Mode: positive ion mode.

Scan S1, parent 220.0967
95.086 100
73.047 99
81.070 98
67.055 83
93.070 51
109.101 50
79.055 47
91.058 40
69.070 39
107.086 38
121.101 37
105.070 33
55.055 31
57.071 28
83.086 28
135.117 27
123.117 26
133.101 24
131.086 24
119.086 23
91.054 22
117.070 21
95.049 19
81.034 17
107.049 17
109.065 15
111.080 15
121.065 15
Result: Best ion formula, uncertain: C12H14NO3+. (p = 0.68). Elutes at 10 s.
Peak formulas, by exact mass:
133.101 = C10H13+
131.086 = C10H11+
121.101 = C9H13+
121.065 = C8H9O+
119.086 = C9H11+
117.070 = C9H9+
111.080 = C7H11O+
109.065 = C7H9O+
107.086 = C8H11+
107.049 = C7H7O+
105.070 = C8H9+
95.086 = C7H11+
95.049 = C6H7O+
93.070 = C7H9+
91.054 = C7H7+
83.086 = C6H11+
81.070 = C6H9+
81.034 = C5H5O+
79.055 = C6H7+
69.070 = C5H9+
67.055 = C5H7+
57.071 = C4H9+
55.055 = C4H7+

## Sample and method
Acquired on: Q Exactive
Study design: Untargeted LC-MS of mouse heart slices, examined for carnitine-related metabolites in positive mode. Slices were extracted with different solvent schemes, and vehicle and carnitine-treated slices plus blanks and pooled QC were run.
Run type: blank
Method: C8 column, positive mode, Q Exactive
Dataset: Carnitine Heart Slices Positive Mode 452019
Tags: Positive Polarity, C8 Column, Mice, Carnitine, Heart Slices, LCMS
